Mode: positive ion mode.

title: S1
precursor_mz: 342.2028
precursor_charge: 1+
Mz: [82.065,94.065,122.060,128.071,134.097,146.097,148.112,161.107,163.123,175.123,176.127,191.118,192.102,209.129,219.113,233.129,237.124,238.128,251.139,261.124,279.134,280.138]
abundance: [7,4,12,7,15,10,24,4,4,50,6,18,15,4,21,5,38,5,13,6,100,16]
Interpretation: Likely formula C16H24N2O5 ([M+NH4]+, ion C16H28N3O5+). Eluted at 202 s.
Peak assignments: 82.065 C5H8N+ | 94.065 C6H8N+ | 122.060 C7H8NO+ | 128.071 C6H10NO2+ | 134.097 C9H12N+ | 146.097 C10H12N+ | 148.112 C10H14N+ | 163.123 C10H15N2+ | 175.123 C11H15N2+ | 191.118 C11H15N2O+ | 192.102 C11H14NO2+ | 233.129 C13H17N2O2+ | 237.124 C12H17N2O3+ | 251.139 C13H19N2O3+ | 261.124 C14H17N2O3+ | 279.134 C14H19N2O4+
Candidates for C16H24N2O5 [M+NH4]+, with the chance of each: CCOCc1ccc(C=O)n1CCCCC(NC(C)=O)C(=O)O (in silico) 0.22 | not listed 0.78

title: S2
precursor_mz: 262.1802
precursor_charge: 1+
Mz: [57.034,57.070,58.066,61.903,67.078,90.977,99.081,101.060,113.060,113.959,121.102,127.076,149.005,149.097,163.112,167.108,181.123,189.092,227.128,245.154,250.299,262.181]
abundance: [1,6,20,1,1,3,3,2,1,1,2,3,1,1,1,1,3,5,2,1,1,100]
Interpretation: Likely formula C16H23NO2 ([M+H]+, ion C16H24NO2+). This scan alone may not settle the call. Eluted at 235 s.
Peak assignments: 57.034 C3H5O+ | 57.070 C4H9+ | 58.066 C3H8N+ | 99.081 C6H11O+ | 101.060 C5H9O2+ | 113.060 C6H9O2+ | 121.102 C9H13+ | 127.076 C7H11O2+ | 149.097 C10H13O+ | 163.112 C11H15O+ | 167.108 C10H15O2+ | 181.123 C11H17O2+ | 189.092 C12H13O2+ | 245.154 C16H21O2+ | 262.181 precursor

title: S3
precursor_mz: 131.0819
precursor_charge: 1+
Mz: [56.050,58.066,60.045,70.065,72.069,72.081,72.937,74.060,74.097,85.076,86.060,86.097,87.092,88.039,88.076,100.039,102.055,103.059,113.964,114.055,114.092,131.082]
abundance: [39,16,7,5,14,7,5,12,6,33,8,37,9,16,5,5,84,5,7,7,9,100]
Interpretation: Likely formula C5H10N2O2 ([M+H]+, ion C5H11N2O2+). Eluted at 165 s.
Peak assignments: 56.050 C3H6N+ | 58.066 C3H8N+ | 60.045 C2H6NO+ | 70.065 C4H8N+ | 72.081 C4H10N+ | 74.060 C3H8NO+ | 85.076 C4H9N2+ | 86.060 C4H8NO+ | 87.092 C4H11N2+ | 88.039 C3H6NO2+ | 88.076 C4H10NO+ | 100.039 C4H6NO2+ | 102.055 C4H8NO2+ | 114.055 C5H8NO2+ | 131.082 precursor
Candidates for C5H10N2O2 [M+H]+, with the chance of each: 2-imidazolidin-1-ylacetic acid, O=C(O)CN1CCNC1 0.26 | not listed 0.74

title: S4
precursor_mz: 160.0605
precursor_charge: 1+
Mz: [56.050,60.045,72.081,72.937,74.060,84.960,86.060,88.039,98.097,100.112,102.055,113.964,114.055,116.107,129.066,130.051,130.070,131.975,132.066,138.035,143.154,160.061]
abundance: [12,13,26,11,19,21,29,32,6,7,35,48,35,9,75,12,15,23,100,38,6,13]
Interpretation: Tentative composition C6H10NO4+. Likely class: Carboxylic acids and derivatives. Eluted at 226 s.
Peak assignments: 56.050 C3H6N+ | 60.045 C2H6NO+ | 72.081 C4H10N+ | 74.060 C3H8NO+ | 86.060 C4H8NO+ | 88.039 C3H6NO2+ | 102.055 C4H8NO2+ | 114.055 C5H8NO2+ | 130.051 C5H8NO3+ | 132.066 C5H10NO3+ | 160.061 precursor
Candidates for C6H11NO5 [M+H-H2O]+, with the chance of each: N-(2-hydroxyethyl)iminodiacetic acid, O=C(O)CN(CCO)CC(=O)O 0.20 | not listed 0.80

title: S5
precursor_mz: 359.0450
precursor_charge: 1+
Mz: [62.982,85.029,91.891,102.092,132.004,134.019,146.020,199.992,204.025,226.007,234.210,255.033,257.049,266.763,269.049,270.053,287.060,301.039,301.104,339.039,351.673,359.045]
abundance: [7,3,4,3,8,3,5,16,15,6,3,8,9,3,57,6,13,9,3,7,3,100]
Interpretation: Losses from the precursor: HF to 339.039. By mass alone: 102.092 C5H12NO+, 85.029 C4H5O2+. Eluted at 242 s.

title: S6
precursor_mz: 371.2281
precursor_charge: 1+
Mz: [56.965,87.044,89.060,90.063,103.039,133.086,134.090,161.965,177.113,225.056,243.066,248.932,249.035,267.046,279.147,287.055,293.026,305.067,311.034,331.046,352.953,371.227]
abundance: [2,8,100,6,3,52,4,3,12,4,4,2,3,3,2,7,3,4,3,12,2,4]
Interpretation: [M+H]+ of C16H34O9; a weak lead is Octaethylene glycol, OCCOCCOCCOCCOCCOCCOCCOCCO or something close to it. Another ion of the same compound would help confirm this. Eluted at 189 s.
Peak assignments: 87.044 C4H7O2+ | 89.060 C4H9O2+ | 133.086 C6H13O3+ | 177.113 C8H17O4+ | 371.227 precursor

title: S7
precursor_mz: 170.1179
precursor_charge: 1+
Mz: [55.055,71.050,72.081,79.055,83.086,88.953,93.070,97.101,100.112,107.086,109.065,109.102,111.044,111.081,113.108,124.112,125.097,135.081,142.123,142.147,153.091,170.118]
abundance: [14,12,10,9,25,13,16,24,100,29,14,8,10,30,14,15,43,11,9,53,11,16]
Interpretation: Likely formula C9H15NO2 ([M+H]+, ion C9H16NO2+). Eluted at 207 s.
Peak assignments: 55.055 C4H7+ | 71.050 C4H7O+ | 72.081 C4H10N+ | 79.055 C6H7+ | 83.086 C6H11+ | 93.070 C7H9+ | 97.101 C7H13+ | 100.112 C6H14N+ | 107.086 C8H11+ | 109.065 C7H9O+ | 109.102 C8H13+ | 111.044 C6H7O2+ | 111.081 C7H11O+ | 124.112 C8H14N+ | 125.097 C8H13O+ | 135.081 C9H11O+ | 142.123 C8H16NO+ | 153.091 C9H13O2+ | 170.118 precursor

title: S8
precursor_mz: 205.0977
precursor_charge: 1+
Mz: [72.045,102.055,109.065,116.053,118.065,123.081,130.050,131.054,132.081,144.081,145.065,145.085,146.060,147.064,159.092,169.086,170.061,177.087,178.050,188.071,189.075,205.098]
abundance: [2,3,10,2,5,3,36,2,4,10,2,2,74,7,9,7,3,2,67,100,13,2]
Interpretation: [M+H]+ of C11H12N2O2, probably Tryptophan, NC(Cc1c[nH]c2ccccc12)C(=O)O. Likely class: Indoles and derivatives. Eluted at 173 s.
Peak assignments: 109.065 C7H9O+ | 118.065 C8H8N+ from *c1c[nH]c2ccccc12 | 132.081 C9H10N+ from *Cc1c[nH]c2ccccc12 | 144.081 C10H10N+ | 146.060 C9H8NO+ | 159.092 C10H11N2+ tryptophan immonium | 188.071 C11H10NO2+ | 205.098 precursor
Candidates for C11H12N2O2 [M+H]+, with the chance of each: Tryptophan, NC(Cc1c[nH]c2ccccc12)C(=O)O 0.85 | not listed 0.15

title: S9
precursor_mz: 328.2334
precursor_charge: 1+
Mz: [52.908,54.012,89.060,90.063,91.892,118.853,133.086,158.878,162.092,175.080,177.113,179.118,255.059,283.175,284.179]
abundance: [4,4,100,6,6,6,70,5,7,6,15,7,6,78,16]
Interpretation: [M+NH4]+ of C14H30O7; best candidate, uncertain: CCOCCOCCOCCOCCOCCOCCO. Likely class: Organooxygen compounds. Eluted at 174 s.
Peak assignments: 89.060 C4H9O2+ | 133.086 C6H13O3+ | 162.092 C10H12NO+ | 177.113 C8H17O4+ | 283.175 C12H27O7+
Candidates for C14H30O7 [M+NH4]+, with the chance of each: CCOCCOCCOCCOCCOCCOCCO 0.61 | not listed 0.39

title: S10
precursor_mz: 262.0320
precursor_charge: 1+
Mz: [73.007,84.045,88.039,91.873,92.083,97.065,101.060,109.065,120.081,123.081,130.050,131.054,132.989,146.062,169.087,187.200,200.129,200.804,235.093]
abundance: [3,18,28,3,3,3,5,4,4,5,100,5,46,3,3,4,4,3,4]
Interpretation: Likely formula C8H11N3O3S2 ([M+H]+, ion C8H12N3O3S2+). Likely class: Carboxylic acids and derivatives. Eluted at 181 s.
Peak assignments: 84.045 C4H6NO+ | 88.039 C3H6NO2+ | 101.060 C5H9O2+ | 109.065 C7H9O+ | 130.050 C5H8NO3+ | 132.989 C3H5N2S2+

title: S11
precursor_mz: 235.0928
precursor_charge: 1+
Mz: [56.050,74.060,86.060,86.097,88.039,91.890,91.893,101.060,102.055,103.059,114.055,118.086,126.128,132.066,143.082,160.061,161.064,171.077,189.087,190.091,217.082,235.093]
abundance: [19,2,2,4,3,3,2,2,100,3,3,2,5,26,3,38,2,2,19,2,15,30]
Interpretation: [M+H]+ of C8H14N2O6, probably Ethylenediaminetriacetic acid, O=C(O)CNCCN(CC(=O)O)CC(=O)O. Likely class: Carboxylic acids and derivatives. Eluted at 232 s.
Peak assignments: 56.050 C3H6N+ | 102.055 C4H8NO2+ from *CCNCC(=O)O | 132.066 C5H10NO3+ | 160.061 C6H10NO4+ from *CCN(CC(=O)O)CC(=O)O | 189.087 C7H13N2O4+ | 217.082 C8H13N2O5+ | 235.093 precursor
Candidates for C8H14N2O6 [M+H]+, with the chance of each: Ethylenediaminetriacetic acid, O=C(O)CNCCN(CC(=O)O)CC(=O)O 0.71 | not listed 0.29

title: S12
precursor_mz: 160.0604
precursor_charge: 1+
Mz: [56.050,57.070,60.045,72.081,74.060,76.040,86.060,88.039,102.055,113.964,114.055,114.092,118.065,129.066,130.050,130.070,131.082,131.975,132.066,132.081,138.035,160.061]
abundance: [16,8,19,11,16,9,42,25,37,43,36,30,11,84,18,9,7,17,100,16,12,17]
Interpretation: The ion is C6H10NO4+. Eluted at 166 s.
Peak assignments: 56.050 C3H6N+ | 57.070 C4H9+ | 60.045 C2H6NO+ | 72.081 C4H10N+ | 74.060 C3H8NO+ | 76.040 C2H6NO2+ | 86.060 C4H8NO+ | 88.039 C3H6NO2+ | 102.055 C4H8NO2+ | 114.055 C5H8NO2+ | 130.050 C5H8NO3+ | 132.066 C5H10NO3+ | 160.061 precursor
Candidates, with the chance of each: N-(2-hydroxyethyl)iminodiacetic acid, O=C(O)CN(CCO)CC(=O)O as [M+H-H2O]+ 0.26 | 2-(2-oxomorpholin-4-yl)acetic acid, O=C(O)CN1CCOC(=O)C1 as [M+H]+ 0.05 | not listed 0.69

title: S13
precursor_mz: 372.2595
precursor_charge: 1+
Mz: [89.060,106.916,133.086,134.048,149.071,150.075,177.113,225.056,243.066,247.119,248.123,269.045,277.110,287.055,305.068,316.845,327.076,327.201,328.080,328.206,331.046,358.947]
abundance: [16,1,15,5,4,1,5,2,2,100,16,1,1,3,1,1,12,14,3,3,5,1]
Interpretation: Tentative composition C16H38NO8+. This scan alone may not settle the call. Much of the strong signal is not assigned to this ion. Eluted at 182 s.

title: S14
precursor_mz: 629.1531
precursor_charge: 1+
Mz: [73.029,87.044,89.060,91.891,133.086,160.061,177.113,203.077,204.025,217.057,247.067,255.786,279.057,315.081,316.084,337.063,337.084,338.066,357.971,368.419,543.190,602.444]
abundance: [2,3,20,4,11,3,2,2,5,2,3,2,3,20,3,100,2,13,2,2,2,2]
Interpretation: By mass alone: 133.086 C6H13O3+, 89.060 C4H9O2+. Often a marker: 89.060 (polyethylene glycol unit); isomers are possible. Eluted at 225 s.

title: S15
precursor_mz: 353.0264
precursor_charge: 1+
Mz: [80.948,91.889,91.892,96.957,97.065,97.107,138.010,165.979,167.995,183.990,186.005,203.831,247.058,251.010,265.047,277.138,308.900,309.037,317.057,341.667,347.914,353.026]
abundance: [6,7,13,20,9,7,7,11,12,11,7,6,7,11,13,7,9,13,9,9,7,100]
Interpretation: Tentative composition C16H10NaO8+. This scan alone may not settle the call. Eluted at 236 s.

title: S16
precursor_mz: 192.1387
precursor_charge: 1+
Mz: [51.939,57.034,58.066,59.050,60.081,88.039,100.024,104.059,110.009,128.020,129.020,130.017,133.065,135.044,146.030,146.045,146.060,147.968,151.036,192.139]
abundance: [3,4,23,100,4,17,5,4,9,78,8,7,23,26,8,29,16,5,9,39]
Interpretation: Tentative composition C12H18NO+. Eluted at 189 s.

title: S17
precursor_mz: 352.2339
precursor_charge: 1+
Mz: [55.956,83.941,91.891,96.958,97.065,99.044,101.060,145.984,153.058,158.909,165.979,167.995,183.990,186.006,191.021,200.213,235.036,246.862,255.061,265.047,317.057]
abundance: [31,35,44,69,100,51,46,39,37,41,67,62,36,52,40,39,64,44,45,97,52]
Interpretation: Tentative composition C16H34NO7+. The call may need more than this one scan. Much of the strong signal is not assigned to this ion. Eluted at 203 s.

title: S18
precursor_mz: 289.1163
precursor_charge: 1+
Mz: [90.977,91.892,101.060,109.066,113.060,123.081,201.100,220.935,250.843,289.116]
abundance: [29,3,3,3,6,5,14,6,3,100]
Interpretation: Likely formula C13H18N2O4 ([M+Na]+, ion C13H18N2NaO4+). Eluted at 229 s.

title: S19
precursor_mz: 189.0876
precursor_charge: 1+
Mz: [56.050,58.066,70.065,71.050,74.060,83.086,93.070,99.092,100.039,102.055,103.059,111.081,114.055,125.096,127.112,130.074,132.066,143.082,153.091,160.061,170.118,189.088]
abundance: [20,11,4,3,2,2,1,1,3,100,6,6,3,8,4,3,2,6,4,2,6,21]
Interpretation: [M+H]+ of C7H12N2O4; best candidate, uncertain: 2-[3-(carboxymethyl)imidazolidin-1-yl]acetic acid, O=C(O)CN1CCN(CC(=O)O)C1. Likely class: Carboxylic acids and derivatives. Eluted at 227 s.
Peak assignments: 56.050 C3H6N+ | 58.066 C3H8N+ | 102.055 C4H8NO2+ | 143.082 C6H11N2O2+ | 189.088 precursor
Candidates for C7H12N2O4 [M+H]+, with the chance of each: 2-[3-(carboxymethyl)imidazolidin-1-yl]acetic acid, O=C(O)CN1CCN(CC(=O)O)C1 0.62 | not listed 0.38

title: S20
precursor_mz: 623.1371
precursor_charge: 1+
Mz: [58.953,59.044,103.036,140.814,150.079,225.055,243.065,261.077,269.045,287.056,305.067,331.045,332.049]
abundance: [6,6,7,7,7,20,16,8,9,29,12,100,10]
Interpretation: Formula candidates: C26H27N2O16+, score 0.30. Eluted at 193 s.

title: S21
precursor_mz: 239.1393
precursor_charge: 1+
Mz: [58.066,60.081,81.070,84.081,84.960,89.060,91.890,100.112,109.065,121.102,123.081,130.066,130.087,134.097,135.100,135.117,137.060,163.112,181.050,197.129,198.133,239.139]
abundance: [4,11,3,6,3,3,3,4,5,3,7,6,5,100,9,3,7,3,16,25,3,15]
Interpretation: Tentative composition C12H19N2O3+. Another ion of the same compound would help confirm this. Eluted at 225 s.
Peak assignments: 60.081 C3H10N+ | 84.081 C5H10N+ | 109.065 C7H9O+ | 123.081 C8H11O+ | 130.066 C9H8N+ | 130.087 C6H12NO2+ | 134.097 C9H12N+ | 137.060 C8H9O2+ | 197.129 C10H17N2O2+ | 239.139 precursor

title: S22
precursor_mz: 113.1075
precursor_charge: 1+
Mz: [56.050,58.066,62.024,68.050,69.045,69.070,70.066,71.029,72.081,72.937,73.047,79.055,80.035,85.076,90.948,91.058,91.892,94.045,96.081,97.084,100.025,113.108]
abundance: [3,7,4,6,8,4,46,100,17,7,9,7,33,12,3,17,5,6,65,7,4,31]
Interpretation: Likely formula C6H12N2 ([M+H]+, ion C6H13N2+). Eluted at 233 s.

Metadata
Species: Rattus norvegicus
Instrument: Q Exactive
This injection: sex: female
Data set: Nicotine Feeding Response Metabolomics
